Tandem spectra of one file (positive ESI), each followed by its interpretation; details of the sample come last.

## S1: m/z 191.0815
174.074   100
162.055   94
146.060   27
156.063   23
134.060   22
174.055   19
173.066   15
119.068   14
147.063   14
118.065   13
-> The ion is C10H11N2O2+. tR 2.5 min.
Peak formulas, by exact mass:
118.065: C8H8N+ loss of C2H3NO2
134.060: C8H8NO+ loss of C2H3NO
146.060: C9H8NO+ loss of CH3NO
162.055: C9H8NO2+ loss of CH3N
174.055: C10H8NO2+ loss of NH3

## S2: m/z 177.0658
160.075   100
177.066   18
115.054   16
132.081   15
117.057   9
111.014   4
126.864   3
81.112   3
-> The ion is C9H9N2O2+. Some main peaks are unassigned, so the spectrum may be mixed. tR 2.7 min.

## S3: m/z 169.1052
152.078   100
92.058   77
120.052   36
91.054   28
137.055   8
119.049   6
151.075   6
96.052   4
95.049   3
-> The ion is C9H14NO2+. The selected precursor is its M+1 isotope peak. tR 2.2 min.

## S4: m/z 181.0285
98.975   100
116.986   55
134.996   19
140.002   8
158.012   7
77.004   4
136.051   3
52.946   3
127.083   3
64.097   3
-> Probably not a sample metabolite as such: calcium adduct ion, CaC6H9N2O2+. tR 2.3 min.

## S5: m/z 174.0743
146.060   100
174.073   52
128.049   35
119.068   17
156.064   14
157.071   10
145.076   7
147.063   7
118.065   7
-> Likely formula C10H8N2O ([M+H]+, ion C10H9N2O+). The selected precursor is its M+1 isotope peak. tR 2.5 min.

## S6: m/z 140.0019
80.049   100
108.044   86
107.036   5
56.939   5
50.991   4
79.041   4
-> Unknown. tR 2.2 min.

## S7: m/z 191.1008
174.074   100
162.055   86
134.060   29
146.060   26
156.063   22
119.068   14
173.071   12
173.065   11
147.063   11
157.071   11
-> The ion is C10H12N3O+. The selected precursor is its M+1 isotope peak. tR 2.6 min.

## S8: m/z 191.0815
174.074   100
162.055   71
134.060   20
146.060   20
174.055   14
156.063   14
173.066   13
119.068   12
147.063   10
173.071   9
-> The ion is C10H11N2O2+. Some main peaks are unassigned, so the spectrum may be mixed. tR 2.6 min.

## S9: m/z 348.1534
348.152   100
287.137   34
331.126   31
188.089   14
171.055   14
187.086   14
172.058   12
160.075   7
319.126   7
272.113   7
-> Ion formula probably C15H23N3NaO5+. This scan alone may not settle the call. tR 2.2 min.
Peak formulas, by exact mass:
160.075: C10H10NO+ loss of C5H13N2NaO4
171.055: C10H7N2O+ loss of C5H16NNaO4
172.058: C5H11NNaO4+ loss of C10H12N2O
187.086: C11H11N2O+ loss of C4H12NNaO4
188.089: C6H15NNaO4+ loss of C9H8N2O
272.113: C13H17N2NaO3+•
287.137: C14H20N2NaO3+ loss of CH3NO2
319.126: C14H20N2NaO5+ loss of CH3N
331.126: C15H20N2NaO5+ loss of NH3
348.152: precursor

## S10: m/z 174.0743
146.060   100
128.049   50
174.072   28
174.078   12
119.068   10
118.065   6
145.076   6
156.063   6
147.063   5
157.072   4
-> Likely formula C10H8N2O ([M+H]+, ion C10H9N2O+). The selected precursor is its M+1 isotope peak. tR 2.7 min.

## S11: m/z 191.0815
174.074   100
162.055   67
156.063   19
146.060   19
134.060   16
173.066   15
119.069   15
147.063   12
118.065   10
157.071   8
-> The ion is C10H11N2O2+. Some main peaks are unassigned, so the spectrum may be mixed. tR 2.7 min.

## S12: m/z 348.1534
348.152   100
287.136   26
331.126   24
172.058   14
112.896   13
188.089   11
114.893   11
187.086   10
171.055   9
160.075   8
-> Ion formula probably C15H23N3NaO5+. This scan alone may not settle the call. tR 2.6 min.
Peak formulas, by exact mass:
160.075: C10H10NO+ loss of C5H13N2NaO4
171.055: C10H7N2O+ loss of C5H16NNaO4
172.058: C5H11NNaO4+ loss of C10H12N2O
187.086: C11H11N2O+ loss of C4H12NNaO4
188.089: C6H15NNaO4+ loss of C9H8N2O
287.136: C14H20N2NaO3+ loss of CH3NO2
331.126: C15H20N2NaO5+ loss of NH3
348.152: precursor

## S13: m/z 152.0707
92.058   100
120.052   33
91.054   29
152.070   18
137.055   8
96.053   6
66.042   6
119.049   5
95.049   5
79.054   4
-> The ion is C8H10NO2+. Some main peaks are unassigned, so the spectrum may be mixed. tR 2.1 min.

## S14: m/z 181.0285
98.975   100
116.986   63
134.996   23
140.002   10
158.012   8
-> Probably not a sample metabolite as such: calcium adduct ion, CaC6H9N2O2+. tR 2.5 min.

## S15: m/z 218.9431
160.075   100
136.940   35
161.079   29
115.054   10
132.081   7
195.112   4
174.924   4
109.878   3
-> Unassigned. tR 2.5 min.

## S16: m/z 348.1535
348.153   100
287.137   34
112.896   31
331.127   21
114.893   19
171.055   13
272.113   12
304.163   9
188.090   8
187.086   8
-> The ion is C20H19N4O2+. The selected precursor is its M+1 isotope peak. tR 2.8 min.

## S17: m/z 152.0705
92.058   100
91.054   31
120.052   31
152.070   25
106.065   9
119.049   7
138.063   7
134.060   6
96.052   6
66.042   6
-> The ion is C8H10NO2+. Some main peaks are unassigned, so the spectrum may be mixed. tR 2.2 min.

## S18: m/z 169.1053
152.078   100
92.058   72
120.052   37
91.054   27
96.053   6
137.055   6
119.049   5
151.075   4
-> The ion is C9H14NO2+. The selected precursor is its M+1 isotope peak. tR 2.1 min.

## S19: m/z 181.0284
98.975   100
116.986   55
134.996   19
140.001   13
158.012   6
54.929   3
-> Probably not a sample metabolite as such: calcium adduct ion, CaC6H9N2O2+. tR 2.4 min.

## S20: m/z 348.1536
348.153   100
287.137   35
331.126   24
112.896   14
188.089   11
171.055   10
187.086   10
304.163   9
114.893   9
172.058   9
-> Ion formula probably C15H23N3NaO5+. This scan alone may not settle the call. tR 2.5 min.
Peak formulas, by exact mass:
171.055: C10H7N2O+ loss of C5H16NNaO4
172.058: C5H11NNaO4+ loss of C10H12N2O
187.086: C11H11N2O+ loss of C4H12NNaO4
188.089: C6H15NNaO4+ loss of C9H8N2O
287.137: C14H20N2NaO3+ loss of CH3NO2
304.163: C14H23N3NaO3+ loss of CO2
331.126: C15H20N2NaO5+ loss of NH3
348.153: precursor

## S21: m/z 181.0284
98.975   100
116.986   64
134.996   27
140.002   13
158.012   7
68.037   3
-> Probably not a sample metabolite as such: calcium adduct ion, CaC6H9N2O2+. tR 2.7 min.

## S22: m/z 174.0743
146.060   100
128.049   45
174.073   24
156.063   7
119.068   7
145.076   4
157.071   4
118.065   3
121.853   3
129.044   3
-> Likely formula C10H8N2O ([M+H]+, ion C10H9N2O+). The selected precursor is its M+1 isotope peak. tR 2.2 min.

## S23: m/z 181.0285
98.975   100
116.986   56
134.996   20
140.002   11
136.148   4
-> Reads as inorganic or metal-containing ion. tR 2.2 min.

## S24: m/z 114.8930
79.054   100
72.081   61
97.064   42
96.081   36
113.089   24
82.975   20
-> No confident match or formula. tR 2.5 min.

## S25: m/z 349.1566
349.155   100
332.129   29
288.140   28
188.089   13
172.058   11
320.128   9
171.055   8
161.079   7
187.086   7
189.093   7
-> Ion formula probably C15H23N3NaO5+. The selected precursor is its M+1 isotope peak. tR 2.3 min.

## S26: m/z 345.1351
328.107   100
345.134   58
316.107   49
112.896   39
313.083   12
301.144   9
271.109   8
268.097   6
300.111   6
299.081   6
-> Ion formula probably C20H17N4O2+. tR 2.3 min.
Peak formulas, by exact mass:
299.081: C19H11N2O2+ loss of CH6N2
301.144: C19H17N4+ loss of CO2
316.107: C19H14N3O2+ loss of CH3N
328.107: C20H14N3O2+ loss of NH3
345.134: precursor

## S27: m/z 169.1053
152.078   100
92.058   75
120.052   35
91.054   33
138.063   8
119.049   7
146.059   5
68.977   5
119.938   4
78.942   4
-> The ion is C9H14NO2+. The selected precursor is its M+1 isotope peak. tR 2.3 min.

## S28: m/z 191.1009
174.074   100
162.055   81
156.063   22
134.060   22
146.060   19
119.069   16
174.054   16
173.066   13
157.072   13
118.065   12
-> The ion is C10H12N3O+. The selected precursor is its M+1 isotope peak. tR 2.7 min.

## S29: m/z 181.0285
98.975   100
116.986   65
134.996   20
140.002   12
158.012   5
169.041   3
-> Probably not a sample metabolite as such: calcium adduct ion, CaC6H9N2O2+. tR 2.6 min.

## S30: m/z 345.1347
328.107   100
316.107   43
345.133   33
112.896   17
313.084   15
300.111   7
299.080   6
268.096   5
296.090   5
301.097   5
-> Ion formula probably C20H17N4O2+. tR 2.2 min.

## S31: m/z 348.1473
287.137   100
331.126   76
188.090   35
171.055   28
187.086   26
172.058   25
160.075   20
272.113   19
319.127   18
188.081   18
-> By mass alone: 160.075 C10H10NO+. tR 2.4 min.

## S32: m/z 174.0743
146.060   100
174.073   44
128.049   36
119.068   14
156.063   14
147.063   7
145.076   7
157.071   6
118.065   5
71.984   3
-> Likely formula C10H8N2O ([M+H]+, ion C10H9N2O+). The selected precursor is its M+1 isotope peak. tR 2.6 min.

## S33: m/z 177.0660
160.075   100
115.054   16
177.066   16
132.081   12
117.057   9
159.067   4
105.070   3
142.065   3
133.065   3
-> The ion is C9H9N2O2+. Some main peaks are unassigned, so the spectrum may be mixed. tR 2.5 min.

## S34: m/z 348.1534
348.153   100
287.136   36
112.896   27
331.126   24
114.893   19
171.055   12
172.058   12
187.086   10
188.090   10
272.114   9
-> The ion is C20H19N4O2+. The selected precursor is its M+1 isotope peak. tR 2.7 min.

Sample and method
Acquired on: Thermo Fusion
Run details: method: positive ion mode; run type: standard; material: metabolite standards
Study: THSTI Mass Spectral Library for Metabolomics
